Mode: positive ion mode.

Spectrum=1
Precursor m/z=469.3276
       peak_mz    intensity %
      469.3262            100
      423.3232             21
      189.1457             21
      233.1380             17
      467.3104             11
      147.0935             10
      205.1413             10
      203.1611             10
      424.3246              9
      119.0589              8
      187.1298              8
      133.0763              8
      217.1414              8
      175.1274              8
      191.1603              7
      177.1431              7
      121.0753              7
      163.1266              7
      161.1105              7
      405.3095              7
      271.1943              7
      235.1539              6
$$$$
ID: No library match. No formula scored well. Neutral losses: CH2O2 + H2O to 405.3095. Low-mass fragments fit 133.0763 C8H9N2+. Retention 5.4 min.

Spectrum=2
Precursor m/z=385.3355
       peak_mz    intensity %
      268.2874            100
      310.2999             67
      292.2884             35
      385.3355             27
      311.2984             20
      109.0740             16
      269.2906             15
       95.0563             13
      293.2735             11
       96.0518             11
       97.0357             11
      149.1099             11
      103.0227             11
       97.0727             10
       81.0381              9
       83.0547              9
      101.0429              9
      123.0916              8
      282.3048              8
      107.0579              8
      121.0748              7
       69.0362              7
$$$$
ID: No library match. No formula scored well. Low-mass fragments fit 123.0916 C7H11N2+. Retention 5.4 min.

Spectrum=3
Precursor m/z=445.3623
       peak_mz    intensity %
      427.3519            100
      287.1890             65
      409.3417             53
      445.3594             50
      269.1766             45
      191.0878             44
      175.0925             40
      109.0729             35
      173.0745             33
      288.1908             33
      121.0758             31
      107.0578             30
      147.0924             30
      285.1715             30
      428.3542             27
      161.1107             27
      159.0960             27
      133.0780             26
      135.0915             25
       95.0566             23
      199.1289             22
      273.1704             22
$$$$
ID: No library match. No formula scored well. Neutral losses: H2O to 427.3519. Low-mass fragments fit 135.0915 C8H11N2+, 121.0758 C7H9N2+. Retention 5.5 min.

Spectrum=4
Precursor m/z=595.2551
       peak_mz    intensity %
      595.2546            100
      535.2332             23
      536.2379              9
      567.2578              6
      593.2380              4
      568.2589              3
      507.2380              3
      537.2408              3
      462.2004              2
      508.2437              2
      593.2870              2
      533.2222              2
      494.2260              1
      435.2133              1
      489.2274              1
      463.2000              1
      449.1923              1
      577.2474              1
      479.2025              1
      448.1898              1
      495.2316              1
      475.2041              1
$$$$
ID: Best ion formula, uncertain: C34H35N4O6+. This scan alone may not settle the call. Retention 5.7 min.

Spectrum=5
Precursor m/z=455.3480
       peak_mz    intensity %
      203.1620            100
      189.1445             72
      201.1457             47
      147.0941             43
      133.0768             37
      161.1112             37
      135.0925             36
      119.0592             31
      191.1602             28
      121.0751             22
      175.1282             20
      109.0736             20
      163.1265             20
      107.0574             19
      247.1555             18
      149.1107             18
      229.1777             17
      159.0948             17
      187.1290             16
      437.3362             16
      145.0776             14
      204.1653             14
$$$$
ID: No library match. No formula scored well. Neutral losses: H2O to 437.3362. Retention 5.8 min.

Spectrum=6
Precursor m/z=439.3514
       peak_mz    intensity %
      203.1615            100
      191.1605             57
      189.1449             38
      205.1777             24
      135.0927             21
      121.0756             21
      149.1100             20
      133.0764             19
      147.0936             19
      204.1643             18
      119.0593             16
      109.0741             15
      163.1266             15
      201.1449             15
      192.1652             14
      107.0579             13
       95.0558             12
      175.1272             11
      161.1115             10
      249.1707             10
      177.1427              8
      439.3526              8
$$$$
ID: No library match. No formula scored well. Low-mass fragments fit 133.0764 C8H9N2+, 121.0756 C7H9N2+. Retention 5.9 min.

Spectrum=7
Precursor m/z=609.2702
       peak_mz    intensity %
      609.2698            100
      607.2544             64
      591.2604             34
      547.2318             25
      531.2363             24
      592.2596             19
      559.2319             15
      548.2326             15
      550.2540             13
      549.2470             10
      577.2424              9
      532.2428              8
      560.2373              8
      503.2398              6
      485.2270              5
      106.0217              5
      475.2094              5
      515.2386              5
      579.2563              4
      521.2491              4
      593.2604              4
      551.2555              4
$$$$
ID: Best ion formula, uncertain: C34H41O10+. This scan alone may not settle the call. Retention 6.0 min.

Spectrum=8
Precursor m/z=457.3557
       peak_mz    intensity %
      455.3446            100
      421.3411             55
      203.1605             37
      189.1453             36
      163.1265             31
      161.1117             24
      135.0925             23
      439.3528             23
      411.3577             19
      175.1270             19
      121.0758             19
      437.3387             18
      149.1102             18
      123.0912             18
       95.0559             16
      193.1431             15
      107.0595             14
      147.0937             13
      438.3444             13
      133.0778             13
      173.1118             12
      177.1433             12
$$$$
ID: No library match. No formula scored well. Low-mass fragments fit 123.0912 C7H11N2+, 121.0758 C7H9N2+. Retention 6.0 min.

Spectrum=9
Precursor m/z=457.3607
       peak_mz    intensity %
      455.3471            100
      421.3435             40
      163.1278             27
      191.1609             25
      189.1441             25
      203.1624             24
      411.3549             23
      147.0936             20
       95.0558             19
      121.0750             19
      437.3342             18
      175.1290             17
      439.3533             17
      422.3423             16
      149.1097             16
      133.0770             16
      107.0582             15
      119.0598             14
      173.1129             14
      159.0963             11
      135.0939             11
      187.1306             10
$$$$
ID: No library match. No formula scored well. Neutral losses: CH2O2 to 411.3549. Retention 6.0 min.

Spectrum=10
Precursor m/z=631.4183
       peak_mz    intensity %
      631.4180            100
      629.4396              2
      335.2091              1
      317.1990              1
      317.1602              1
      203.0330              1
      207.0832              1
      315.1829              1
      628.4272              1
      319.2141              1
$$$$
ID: Best ion formula, uncertain: C35H60NaO8+. This scan alone may not settle the call. Retention 6.2 min.

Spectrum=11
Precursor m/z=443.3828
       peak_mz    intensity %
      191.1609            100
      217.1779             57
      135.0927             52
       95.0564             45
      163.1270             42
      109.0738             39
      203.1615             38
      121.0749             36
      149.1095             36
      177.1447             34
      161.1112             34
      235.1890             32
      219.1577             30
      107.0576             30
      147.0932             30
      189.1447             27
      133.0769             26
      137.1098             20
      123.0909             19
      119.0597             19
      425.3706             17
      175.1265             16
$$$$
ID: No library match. No formula scored well. Neutral losses: H2O to 425.3706. Retention 6.2 min.

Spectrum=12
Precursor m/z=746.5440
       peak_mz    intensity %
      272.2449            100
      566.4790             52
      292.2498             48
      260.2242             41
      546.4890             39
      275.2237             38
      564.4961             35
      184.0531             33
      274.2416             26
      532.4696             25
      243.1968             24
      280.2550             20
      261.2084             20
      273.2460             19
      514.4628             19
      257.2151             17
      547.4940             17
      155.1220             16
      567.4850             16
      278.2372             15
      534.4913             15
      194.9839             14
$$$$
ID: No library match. No formula scored well. Neutral losses: C6H12O6 to 566.4790. Retention 6.3 min.

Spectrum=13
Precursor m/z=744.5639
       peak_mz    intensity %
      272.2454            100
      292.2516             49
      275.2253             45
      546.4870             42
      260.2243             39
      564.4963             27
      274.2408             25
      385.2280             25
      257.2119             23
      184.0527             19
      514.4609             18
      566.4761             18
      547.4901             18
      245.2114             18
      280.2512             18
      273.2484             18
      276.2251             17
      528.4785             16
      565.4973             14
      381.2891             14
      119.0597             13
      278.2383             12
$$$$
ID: Best ion formula, uncertain: C41H78NO10+. Retention 6.4 min.

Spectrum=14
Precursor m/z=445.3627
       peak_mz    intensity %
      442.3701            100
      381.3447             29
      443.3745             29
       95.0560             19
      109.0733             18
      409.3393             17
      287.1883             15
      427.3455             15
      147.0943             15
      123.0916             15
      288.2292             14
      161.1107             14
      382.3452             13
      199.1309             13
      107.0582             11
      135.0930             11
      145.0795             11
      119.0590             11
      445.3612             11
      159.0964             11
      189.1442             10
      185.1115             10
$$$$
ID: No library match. No formula scored well. Neutral losses: CH2O2 + H2O to 381.3447. Low-mass fragments fit 123.0916 C7H11N2+. Retention 6.5 min.

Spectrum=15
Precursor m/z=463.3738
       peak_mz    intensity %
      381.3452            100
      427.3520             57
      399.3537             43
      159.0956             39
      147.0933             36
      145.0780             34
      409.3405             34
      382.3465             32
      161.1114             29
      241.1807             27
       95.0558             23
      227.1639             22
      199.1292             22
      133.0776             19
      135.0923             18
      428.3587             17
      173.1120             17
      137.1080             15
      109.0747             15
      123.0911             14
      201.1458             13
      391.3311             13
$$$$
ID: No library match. No formula scored well. Neutral losses: 2 H2O to 427.3520, 3 H2O to 409.3405. Retention 6.6 min.

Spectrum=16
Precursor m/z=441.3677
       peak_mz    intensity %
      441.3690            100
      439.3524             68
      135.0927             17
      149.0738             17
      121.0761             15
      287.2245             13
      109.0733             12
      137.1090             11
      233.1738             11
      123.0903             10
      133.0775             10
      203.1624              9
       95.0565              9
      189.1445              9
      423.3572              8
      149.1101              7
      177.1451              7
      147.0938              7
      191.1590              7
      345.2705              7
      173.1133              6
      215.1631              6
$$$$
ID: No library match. No formula scored well. Neutral losses: H2O to 423.3572. Low-mass fragments fit 121.0761 C7H9N2+. Retention 6.7 min.

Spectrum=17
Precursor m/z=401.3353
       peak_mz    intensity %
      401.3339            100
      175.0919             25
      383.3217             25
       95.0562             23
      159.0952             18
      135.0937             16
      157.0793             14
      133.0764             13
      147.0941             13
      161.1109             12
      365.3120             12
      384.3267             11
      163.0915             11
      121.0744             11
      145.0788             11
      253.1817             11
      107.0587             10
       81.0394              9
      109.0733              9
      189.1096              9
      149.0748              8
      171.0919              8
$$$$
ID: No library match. No formula scored well. Low-mass fragments fit 171.0919 C11H11N2+, 133.0764 C8H9N2+. Retention 6.7 min.

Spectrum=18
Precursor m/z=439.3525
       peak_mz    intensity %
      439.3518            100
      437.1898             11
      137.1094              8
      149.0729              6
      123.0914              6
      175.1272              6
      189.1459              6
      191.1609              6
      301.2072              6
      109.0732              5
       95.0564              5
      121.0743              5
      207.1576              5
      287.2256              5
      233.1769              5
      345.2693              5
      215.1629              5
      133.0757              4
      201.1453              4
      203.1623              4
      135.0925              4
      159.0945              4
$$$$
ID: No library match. No formula scored well. Low-mass fragments fit 133.0757 C8H9N2+, 123.0914 C7H11N2+. Retention 6.7 min.

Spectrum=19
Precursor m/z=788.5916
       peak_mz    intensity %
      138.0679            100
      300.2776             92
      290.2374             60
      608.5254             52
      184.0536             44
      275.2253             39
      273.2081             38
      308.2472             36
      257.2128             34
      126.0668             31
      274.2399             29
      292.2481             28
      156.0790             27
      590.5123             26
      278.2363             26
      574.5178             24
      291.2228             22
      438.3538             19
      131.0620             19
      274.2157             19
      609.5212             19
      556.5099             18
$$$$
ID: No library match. No formula scored well. Neutral losses: C6H12O6 to 608.5254. Retention 6.7 min.

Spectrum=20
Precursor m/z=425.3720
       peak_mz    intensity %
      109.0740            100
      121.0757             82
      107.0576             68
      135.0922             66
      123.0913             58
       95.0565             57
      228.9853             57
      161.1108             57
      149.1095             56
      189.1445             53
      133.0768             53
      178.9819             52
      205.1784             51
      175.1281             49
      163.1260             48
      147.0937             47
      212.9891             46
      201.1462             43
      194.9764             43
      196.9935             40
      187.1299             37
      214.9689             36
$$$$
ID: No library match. No formula scored well. Low-mass fragments fit 123.0913 C7H11N2+, 121.0757 C7H9N2+. Retention 6.7 min.

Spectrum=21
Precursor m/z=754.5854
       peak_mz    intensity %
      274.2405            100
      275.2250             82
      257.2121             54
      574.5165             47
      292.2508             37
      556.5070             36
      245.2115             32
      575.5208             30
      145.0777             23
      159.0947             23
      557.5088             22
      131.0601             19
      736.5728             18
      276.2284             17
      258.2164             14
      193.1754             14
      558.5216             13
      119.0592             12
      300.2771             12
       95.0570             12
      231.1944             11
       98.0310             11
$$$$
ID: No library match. No formula scored well. Neutral losses: H2O to 736.5728. Low-mass fragments fit 131.0601 C8H7N2+. Retention 6.8 min.

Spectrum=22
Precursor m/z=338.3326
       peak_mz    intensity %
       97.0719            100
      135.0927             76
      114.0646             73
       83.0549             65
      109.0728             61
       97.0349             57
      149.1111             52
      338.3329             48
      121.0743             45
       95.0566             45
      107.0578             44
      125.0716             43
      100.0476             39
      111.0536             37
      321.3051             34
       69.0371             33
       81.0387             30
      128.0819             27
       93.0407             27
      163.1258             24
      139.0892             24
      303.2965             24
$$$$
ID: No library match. No formula scored well. Neutral losses: NH3 to 321.3051. Low-mass fragments fit 128.0819 C5H10N3O+. Retention 6.8 min.

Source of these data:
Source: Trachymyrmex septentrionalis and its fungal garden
Instrument: impact HD
Study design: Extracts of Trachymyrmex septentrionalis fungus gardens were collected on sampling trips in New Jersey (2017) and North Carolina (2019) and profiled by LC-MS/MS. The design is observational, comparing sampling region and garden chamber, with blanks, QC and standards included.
Extract: dichloromethane:methanol 2:1
Latitude and longitude as deposited: 34.93 N, 79.35 W
Material: fungus garden
Project: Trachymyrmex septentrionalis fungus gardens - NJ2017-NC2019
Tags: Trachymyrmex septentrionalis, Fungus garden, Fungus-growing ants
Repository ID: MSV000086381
